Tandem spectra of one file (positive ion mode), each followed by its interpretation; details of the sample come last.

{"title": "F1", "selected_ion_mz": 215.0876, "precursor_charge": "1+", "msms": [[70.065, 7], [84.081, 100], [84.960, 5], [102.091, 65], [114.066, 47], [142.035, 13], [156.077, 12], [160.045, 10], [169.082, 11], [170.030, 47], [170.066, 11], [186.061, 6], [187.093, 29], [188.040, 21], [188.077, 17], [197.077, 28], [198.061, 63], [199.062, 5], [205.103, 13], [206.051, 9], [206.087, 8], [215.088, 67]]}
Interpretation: Mass differences fit NH3 to 198.061, H2O to 197.077, CO to 187.093, C2H7N to 170.030. Low-mass fragments fit 114.066 C4H8N3O+. Eluted at 0.2 min.

{"title": "F2", "selected_ion_mz": 276.1186, "precursor_charge": "1+", "msms": [[70.065, 18, "C4H8N+"], [72.081, 17, "C4H10N+"], [81.034, 11, "C5H5O+"], [84.044, 23, "C4H6NO+"], [84.081, 100, "C5H10N+"], [113.000, 10], [114.066, 21, "C4H8N3O+"], [128.070, 12, "C6H10NO2+"], [129.102, 10, "C6H13N2O+"], [130.050, 14, "C5H8NO3+"], [130.086, 35, "C6H12NO2+"], [132.077, 10, "C4H10N3O2+"], [138.055, 11, "C7H8NO2+"], [161.092, 12, "C6H13N2O3+"], [167.118, 11, "C9H15N2O+"], [198.112, 13], [213.123, 11], [231.134, 22], [258.107, 21], [258.134, 49], [259.091, 14, "C10H15N2O6+"], [276.118, 82, "precursor"]]}
Interpretation: Best ion formula, uncertain: C10H18N3O6+. Likely class: Carboxylic acids and derivatives. Confidence 0.81. Eluted at 0.3 min.

{"title": "F3", "selected_ion_mz": 194.0845, "precursor_charge": "1+", "msms": [[56.050, 7, "C3H6N+"], [61.029, 6, "C2H5O2+"], [70.065, 10, "C4H8N+"], [72.081, 6, "C4H10N+"], [83.060, 6], [84.044, 47, "C4H6NO+"], [84.081, 100, "C5H10N+"], [85.028, 8, "C4H5O2+"], [86.096, 61, "C5H12N+"], [87.044, 6, "C4H7O2+"], [102.055, 68, "C4H8NO2+"], [114.066, 6], [124.039, 12], [129.066, 12], [129.102, 29], [130.086, 65, "C6H12NO2+"], [147.113, 22], [148.077, 7], [149.027, 8, "C5H9O3S+"], [165.102, 11], [166.061, 6], [194.082, 44]]}
Interpretation: Best ion formula, uncertain: C7H16NO3S+. This spectrum alone may not be enough to confirm it. Confidence 0.84. Eluted at 0.3 min.
Chance of each structure for C7H15NO3S [M+H]+: CCNC(CCS(C)=O)C(=O)O (in silico): 0.14 | something else: 0.86

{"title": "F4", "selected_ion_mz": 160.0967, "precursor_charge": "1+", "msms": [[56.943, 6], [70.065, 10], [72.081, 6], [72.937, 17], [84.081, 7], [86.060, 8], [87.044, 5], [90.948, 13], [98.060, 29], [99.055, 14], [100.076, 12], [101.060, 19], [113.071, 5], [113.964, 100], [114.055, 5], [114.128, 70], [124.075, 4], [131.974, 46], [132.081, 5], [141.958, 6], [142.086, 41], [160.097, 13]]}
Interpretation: Ion formula C7H14NO3+; adduct and structure open. This scan alone may not settle the call. Much of the strong signal is not assigned to this ion. Eluted at 0.4 min.

{"title": "F5", "selected_ion_mz": 285.1559, "precursor_charge": "1+", "msms": [[58.066, 11, "C3H8N+"], [70.065, 48, "C4H8N+"], [72.081, 15, "C4H10N+"], [84.081, 22, "C5H10N+"], [86.097, 8, "C5H12N+"], [110.071, 8, "C5H8N3+"], [112.076, 6, "C6H10NO+"], [114.066, 7, "C4H8N3O+"], [116.071, 24, "C5H10NO2+"], [128.082, 13, "C5H10N3O+"], [129.102, 8, "C6H13N2O+"], [130.086, 5, "C6H12NO2+"], [142.086, 17, "C7H12NO2+"], [153.041, 37, "C5H5N4O2+"], [158.081, 6, "C7H12NO3+"], [169.134, 9, "C9H17N2O+"], [180.113, 62, "C9H14N3O+"], [198.124, 7, "C9H16N3O2+"], [243.145, 29, "C10H19N4O3+"], [266.138, 9, "C12H18N4O3+•"], [267.143, 16], [285.155, 100, "precursor"]]}
Interpretation: Ion C12H21N4O4+, likely [M+H]+ of C12H20N4O4; structure open. Likely class: Carboxylic acids and derivatives. Confidence 0.77. Eluted at 0.4 min.
Chance of each structure for C12H20N4O4 [M+H]+: CC(=O)NC(CCCN=C1NC(=O)C(C)N1C)C(=O)O (in silico): 0.13 | something else: 0.87

{"title": "F6", "selected_ion_mz": 282.1805, "precursor_charge": "1+", "msms": [[70.065, 7, "C4H8N+"], [72.081, 7, "C4H10N+"], [84.081, 20, "C5H10N+"], [86.096, 10, "C5H12N+"], [95.060, 2, "C5H7N2+"], [109.101, 3, "C8H13+"], [110.071, 36, "C5H8N3+"], [111.092, 5, "C6H11N2+"], [112.087, 6, "C5H10N3+"], [114.066, 7, "C4H8N3O+"], [120.081, 6, "C8H10N+"], [130.086, 5, "C6H12NO2+"], [136.076, 3, "C8H10NO+"], [136.087, 3, "C7H10N3+"], [156.077, 14, "C6H10N3O2+"], [169.058, 2], [236.175, 32, "C13H22N3O+"], [238.192, 3, "C13H24N3O+"], [240.169, 3], [242.033, 3], [268.129, 3], [282.181, 100, "precursor"]]}
Interpretation: Likely 3-(1H-imidazol-5-yl)-2-(octanoylamino)propanoic acid, CCCCCCCC(=O)NC(Cc1cnc[nH]1)C(=O)O or a close isomer (C14H23N3O3, [M+H]+). Likely class: Carboxylic acids and derivatives. Confidence 0.73. Eluted at 0.7 min.
Chance of each structure for C14H23N3O3 [M+H]+: 3-(1H-imidazol-5-yl)-2-(octanoylamino)propanoic acid, CCCCCCCC(=O)NC(Cc1cnc[nH]1)C(=O)O: 0.20 | something else: 0.80

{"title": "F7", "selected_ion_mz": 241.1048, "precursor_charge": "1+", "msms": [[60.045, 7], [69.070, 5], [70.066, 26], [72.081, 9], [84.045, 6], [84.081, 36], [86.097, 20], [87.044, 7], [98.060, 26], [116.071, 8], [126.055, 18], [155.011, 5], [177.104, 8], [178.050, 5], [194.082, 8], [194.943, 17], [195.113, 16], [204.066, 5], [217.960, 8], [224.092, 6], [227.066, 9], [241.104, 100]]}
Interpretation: Low-mass fragments fit 116.071 C5H10NO2+, 98.060 C5H8NO+, 87.044 C4H7O2+, 86.097 C5H12N+, 84.081 C5H10N+, 84.045 C4H6NO+, 72.081 C4H10N+, 70.066 C4H8N+, 69.070 C5H9+, 60.045 C2H6NO+. Often a marker: 86.097 (leucine or isoleucine immonium), 84.081 (lysine or pipecolate immonium), 84.045 (glutamate or glutamine fragment); isomers are possible. Eluted at 0.8 min.

{"title": "F8", "selected_ion_mz": 375.1876, "precursor_charge": "1+", "msms": [[70.029, 12, "C3H4NO+"], [70.065, 38, "C4H8N+"], [72.081, 39, "C4H10N+"], [84.044, 76, "C4H6NO+"], [84.081, 54, "C5H10N+"], [86.096, 100, "C5H12N+"], [87.055, 42, "C3H7N2O+"], [102.055, 64, "C4H8NO2+"], [116.071, 34, "C5H10NO2+"], [130.086, 29, "C6H12NO2+"], [132.102, 33, "C6H14NO2+"], [157.061, 11, "C6H9N2O3+"], [167.082, 14, "C8H11N2O2+"], [181.061, 28, "C8H9N2O3+"], [185.055, 22, "C7H9N2O4+"], [192.051, 36], [199.071, 29, "C8H11N2O4+"], [209.056, 13], [216.098, 54, "C8H14N3O4+"], [226.083, 58, "C9H12N3O4+"], [244.093, 53, "C9H14N3O5+"], [294.143, 29]]}
Interpretation: Tentatively Asn-Glu-Ile, CCC(C)C(NC(=O)C(CCC(=O)O)NC(=O)C(N)CC(N)=O)C(=O)O or a related isomer (C15H26N4O7, [M+H]+). Confidence 0.52. Eluted at 0.8 min.
Chance of each structure for C15H26N4O7 [M+H]+: Asn-Glu-Ile, CCC(C)C(NC(=O)C(CCC(=O)O)NC(=O)C(N)CC(N)=O)C(=O)O: 0.34 | Asn-Glu-Leu, CC(C)CC(NC(=O)C(CCC(=O)O)NC(=O)C(N)CC(N)=O)C(=O)O: 0.03 | something else: 0.63

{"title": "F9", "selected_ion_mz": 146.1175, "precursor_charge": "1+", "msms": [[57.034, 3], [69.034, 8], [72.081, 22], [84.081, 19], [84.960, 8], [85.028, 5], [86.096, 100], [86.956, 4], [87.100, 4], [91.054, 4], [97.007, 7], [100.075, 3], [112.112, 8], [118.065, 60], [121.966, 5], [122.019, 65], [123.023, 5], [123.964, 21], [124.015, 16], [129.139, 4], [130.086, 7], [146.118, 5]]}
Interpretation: Ion formula C7H16NO2+; adduct and structure open. Eluted at 0.9 min.

{"title": "F10", "selected_ion_mz": 221.0921, "precursor_charge": "1+", "msms": [[58.066, 12, "C3H8N+"], [70.065, 4], [84.044, 3], [84.081, 8, "C5H10N+"], [86.097, 8], [91.054, 3], [119.049, 12, "C8H7O+"], [120.081, 17, "C8H10N+"], [130.067, 2], [134.060, 100, "C8H8NO+"], [135.044, 3], [135.064, 4], [137.107, 3], [163.039, 7, "C9H7O3+"], [166.087, 12, "C9H12NO2+"], [175.087, 7, "C10H11N2O+"], [176.981, 7], [177.102, 3], [178.123, 13], [199.997, 9], [204.077, 37], [205.081, 3]]}
Interpretation: Best ion formula, uncertain: C11H13N2O3+. Confidence 0.64. Eluted at 0.9 min.

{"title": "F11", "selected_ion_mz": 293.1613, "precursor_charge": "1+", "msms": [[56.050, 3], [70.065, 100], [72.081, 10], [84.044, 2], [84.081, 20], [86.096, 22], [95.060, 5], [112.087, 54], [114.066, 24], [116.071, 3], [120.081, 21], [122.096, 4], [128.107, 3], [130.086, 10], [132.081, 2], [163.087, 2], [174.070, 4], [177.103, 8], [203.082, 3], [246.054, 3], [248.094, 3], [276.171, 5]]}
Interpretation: Low-mass fragments fit 130.086 C6H12NO2+, 120.081 C8H10N+, 114.066 C4H8N3O+, 112.087 C5H10N3+, 86.096 C5H12N+, 84.081 C5H10N+, 72.081 C4H10N+, 70.065 C4H8N+. Often a marker: 120.081 (phenylalanine immonium), 86.096 (leucine or isoleucine immonium), 84.081 (lysine or pipecolate immonium); isomers are possible. Eluted at 0.9 min.

{"title": "F12", "selected_ion_mz": 326.1433, "precursor_charge": "1+", "msms": [[59.050, 12, "C3H7O+"], [70.065, 100], [72.081, 15], [84.081, 55], [86.097, 35], [116.071, 12], [124.043, 13], [127.039, 41, "C6H7O3+"], [130.086, 15], [139.003, 30], [157.013, 15, "C6H5O5+"], [166.061, 87, "C9H10O3+•"], [169.050, 29, "C8H9O4+"], [183.149, 34], [195.080, 45], [197.045, 52, "C9H9O5+"], [211.144, 29], [213.123, 64], [255.086, 87, "C12H15O6+"], [273.096, 70, "C12H17O7+"], [291.107, 26, "C12H19O8+"], [308.196, 11]]}
Interpretation: Ion formula C12H24NO9+; adduct and structure open. This scan alone may not settle the call. Confidence 0.91. Eluted at 1.0 min.

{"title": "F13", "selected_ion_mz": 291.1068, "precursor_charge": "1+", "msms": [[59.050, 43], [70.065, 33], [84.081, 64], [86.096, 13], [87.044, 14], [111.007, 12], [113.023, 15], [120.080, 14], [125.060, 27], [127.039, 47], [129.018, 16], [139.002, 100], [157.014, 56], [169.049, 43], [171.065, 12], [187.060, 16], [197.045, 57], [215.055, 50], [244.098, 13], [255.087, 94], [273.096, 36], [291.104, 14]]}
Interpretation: Mass differences fit H2O to 273.096, 2 H2O to 255.087. Low-mass fragments fit 157.014 C6H5O5+, 127.039 C6H7O3+, 125.060 C7H9O2+, 120.080 C8H10N+, 113.023 C5H5O3+, 111.007 C5H3O3+, 87.044 C4H7O2+, 86.096 C5H12N+, 84.081 C5H10N+, 70.065 C4H8N+, 59.050 C3H7O+. Often a marker: 84.081 (lysine or pipecolate immonium), 70.065 (proline immonium); isomers are possible. Eluted at 1.0 min.

{"title": "F14", "selected_ion_mz": 212.1402, "precursor_charge": "1+", "msms": [[67.055, 4, "C5H7+"], [69.070, 3, "C5H9+"], [70.066, 8, "C4H8N+"], [84.081, 39, "C5H10N+"], [84.960, 3], [86.060, 13, "C4H8NO+"], [86.096, 14, "C5H12N+"], [87.044, 10, "C4H7O2+"], [98.060, 4, "C5H8NO+"], [114.066, 4, "C4H8N3O+"], [126.055, 10, "C6H8NO2+"], [128.082, 18, "C5H10N3O+"], [129.103, 9, "C6H13N2O+"], [130.086, 4], [136.076, 4, "C8H10NO+"], [148.112, 5], [153.091, 14, "C9H13O2+"], [166.061, 52], [193.931, 3], [194.082, 3], [195.113, 4, "C10H15N2O2+"], [212.139, 100, "precursor"]]}
Interpretation: Best ion formula, uncertain: C10H18N3O2+. This spectrum alone may not be enough to confirm it. Confidence 0.60. Eluted at 1.1 min.
Chance of each structure: O=C1C2CCCN2C(=O)C2CCCN12 as [M+NH4]+: 0.11 | NCCCC1NC(=O)C2CCCN2C1=O as [M+H]+: 0.09 | something else: 0.80

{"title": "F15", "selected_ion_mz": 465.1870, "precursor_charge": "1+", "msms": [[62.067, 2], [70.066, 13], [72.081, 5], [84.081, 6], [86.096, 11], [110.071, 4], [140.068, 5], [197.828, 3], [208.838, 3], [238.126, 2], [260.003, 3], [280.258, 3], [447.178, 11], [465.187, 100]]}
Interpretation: Mass differences fit H2O to 447.178. Low-mass fragments fit 110.071 C5H8N3+, 86.096 C5H12N+, 84.081 C5H10N+, 72.081 C4H10N+, 70.066 C4H8N+. Often a marker: 110.071 (histidine immonium), 86.096 (leucine or isoleucine immonium), 84.081 (lysine or pipecolate immonium); isomers are possible. Eluted at 1.9 min.

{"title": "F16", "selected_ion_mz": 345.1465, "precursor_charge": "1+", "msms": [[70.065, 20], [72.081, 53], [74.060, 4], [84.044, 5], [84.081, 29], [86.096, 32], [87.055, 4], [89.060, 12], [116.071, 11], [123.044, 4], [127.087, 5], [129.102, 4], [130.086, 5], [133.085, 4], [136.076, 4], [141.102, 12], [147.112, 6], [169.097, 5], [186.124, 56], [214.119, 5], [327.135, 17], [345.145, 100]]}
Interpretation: Low-mass fragments fit 169.097 C8H13N2O2+, 147.112 C6H15N2O2+, 141.102 C7H13N2O+, 136.076 C8H10NO+, 130.086 C6H12NO2+, 129.102 C6H13N2O+, 127.087 C6H11N2O+, 123.044 C7H7O2+, 116.071 C5H10NO2+, 89.060 C4H9O2+, 87.055 C3H7N2O+, 86.096 C5H12N+, 84.081 C5H10N+, 84.044 C4H6NO+, 74.060 C3H8NO+, 72.081 C4H10N+, 70.065 C4H8N+. Often a marker: 89.060 (polyethylene glycol unit), 86.096 (leucine or isoleucine immonium), 84.081 (lysine or pipecolate immonium); isomers are possible. Eluted at 2.0 min.

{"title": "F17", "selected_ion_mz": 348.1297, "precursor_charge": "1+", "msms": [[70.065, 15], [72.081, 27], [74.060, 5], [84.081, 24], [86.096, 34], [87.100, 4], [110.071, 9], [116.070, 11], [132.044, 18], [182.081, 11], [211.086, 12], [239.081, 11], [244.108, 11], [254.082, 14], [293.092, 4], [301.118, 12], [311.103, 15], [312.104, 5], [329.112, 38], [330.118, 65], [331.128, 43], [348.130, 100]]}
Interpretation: Tentative formulas, best first: C15H18N5O5+ (86% of fragment height). If right, neutral C15H17N5O5, [M+H]+. Under C15H18N5O5+: fragments: 330.118 C15H16N5O4+, 244.108 C13H14N3O2+, 239.081 C14H11N2O2+, 211.086 C13H11N2O+, 182.081 C9H12NO3+, 132.044 C8H6NO+, 116.070 C5H10NO2+, 110.071 C5H8N3+, 86.096 C5H12N+, 84.081 C5H10N+, 74.060 C3H8NO+, 72.081 C4H10N+, 70.065 C4H8N+. Eluted at 2.2 min.

{"title": "F18", "selected_ion_mz": 559.3085, "precursor_charge": "1+", "msms": [[70.065, 35, "C4H8N+"], [72.081, 54, "C4H10N+"], [74.060, 6, "C3H8NO+"], [84.044, 9, "C4H6NO+"], [84.081, 23, "C5H10N+"], [86.096, 100, "C5H12N+"], [101.070, 6, "C4H9N2O+"], [110.071, 9, "C5H8N3+"], [114.066, 5, "C4H8N3O+"], [116.070, 21, "C5H10NO2+"], [143.118, 59, "C7H15N2O+"], [157.134, 6, "C8H17N2O+"], [171.113, 51, "C8H15N2O2+"], [173.128, 7, "C8H17N2O2+"], [185.164, 6], [187.072, 7, "C7H11N2O4+"], [211.180, 7, "C12H23N2O+"], [213.158, 6], [228.135, 5, "C10H18N3O3+"], [254.149, 6], [300.154, 7], [357.175, 19, "C15H25N4O6+"]]}
Interpretation: Best ion formula, uncertain: C24H43N6O9+. Confidence 0.69. Eluted at 2.3 min.

{"title": "F19", "selected_ion_mz": 495.2972, "precursor_charge": "1+", "msms": [[56.050, 7, "C3H6N+"], [70.065, 19, "C4H8N+"], [72.081, 20, "C4H10N+"], [84.081, 29, "C5H10N+"], [86.096, 32, "C5H12N+"], [98.096, 7, "C6H12N+"], [100.076, 20, "C5H10NO+"], [112.112, 21, "C7H14N+"], [116.070, 6, "C5H10NO2+"], [120.081, 7, "C8H10N+"], [129.139, 6, "C7H17N2+"], [136.075, 8, "C8H10NO+"], [155.118, 20, "C8H15N2O+"], [185.165, 9, "C10H21N2O+"], [225.091, 8, "C15H13O2+"], [253.085, 5, "C16H13O3+"], [271.096, 8, "C16H15O4+"], [421.214, 7, "C25H29N2O4+"], [452.256, 10, "C26H34N3O4+"], [466.271, 22, "C27H36N3O4+"], [478.270, 7, "C28H36N3O4+"], [495.297, 100, "precursor"]]}
Interpretation: Ion C28H39N4O4+, likely [M+H]+ of C28H38N4O4; structure open. Confidence 0.84. Eluted at 2.5 min.
Chance of each structure for C28H38N4O4 [M+H]+: O=C1CC2NCCCNCCCCN(CCCN1)C(=O)CCc1ccc(O)c(c1)Oc1ccc2cc1 (in silico): 0.17 | something else: 0.83

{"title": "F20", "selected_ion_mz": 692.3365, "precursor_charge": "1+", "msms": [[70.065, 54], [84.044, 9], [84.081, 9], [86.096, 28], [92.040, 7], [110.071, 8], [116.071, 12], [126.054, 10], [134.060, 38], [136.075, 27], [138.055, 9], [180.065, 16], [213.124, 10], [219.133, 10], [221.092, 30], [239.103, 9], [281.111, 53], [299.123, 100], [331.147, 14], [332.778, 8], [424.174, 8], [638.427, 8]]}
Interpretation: Low-mass fragments fit 138.055 C7H8NO2+, 116.071 C5H10NO2+, 110.071 C5H8N3+, 86.096 C5H12N+, 84.081 C5H10N+, 84.044 C4H6NO+, 70.065 C4H8N+. Often a marker: 86.096 (leucine or isoleucine immonium), 70.065 (proline immonium); isomers are possible. Eluted at 2.5 min.

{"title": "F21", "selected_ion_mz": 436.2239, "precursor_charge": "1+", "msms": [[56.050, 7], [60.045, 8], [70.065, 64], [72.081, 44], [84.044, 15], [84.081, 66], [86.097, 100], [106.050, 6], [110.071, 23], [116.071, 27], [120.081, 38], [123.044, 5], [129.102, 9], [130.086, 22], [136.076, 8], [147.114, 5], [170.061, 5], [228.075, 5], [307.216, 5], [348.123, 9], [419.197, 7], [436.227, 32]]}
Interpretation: Low-mass fragments fit 136.076 C8H10NO+, 130.086 C6H12NO2+, 120.081 C8H10N+, 116.071 C5H10NO2+, 110.071 C5H8N3+, 106.050 C3H8NO3+, 86.097 C5H12N+, 84.081 C5H10N+, 84.044 C4H6NO+, 72.081 C4H10N+, 70.065 C4H8N+, 60.045 C2H6NO+, 56.050 C3H6N+. Often a marker: 120.081 (phenylalanine immonium), 110.071 (histidine immonium), 86.097 (leucine or isoleucine immonium); isomers are possible. Tentative formulas, best first: C25H30N3O4+ (97% of fragment height). Eluted at 2.8 min.

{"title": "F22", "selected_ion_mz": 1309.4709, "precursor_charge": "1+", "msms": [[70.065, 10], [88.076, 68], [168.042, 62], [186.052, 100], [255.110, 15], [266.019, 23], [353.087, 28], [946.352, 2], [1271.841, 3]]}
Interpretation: Low-mass fragments fit 88.076 C4H10NO+, 70.065 C4H8N+. Eluted at 3.0 min.

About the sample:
Sample origin: Mus musculus
MS platform: Q Exactive
Preparation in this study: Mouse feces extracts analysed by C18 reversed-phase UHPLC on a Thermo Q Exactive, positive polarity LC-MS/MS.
Material: feces
Genotype: wild type
Medium: normal chow diet
Dataset: SEED - Fpr1
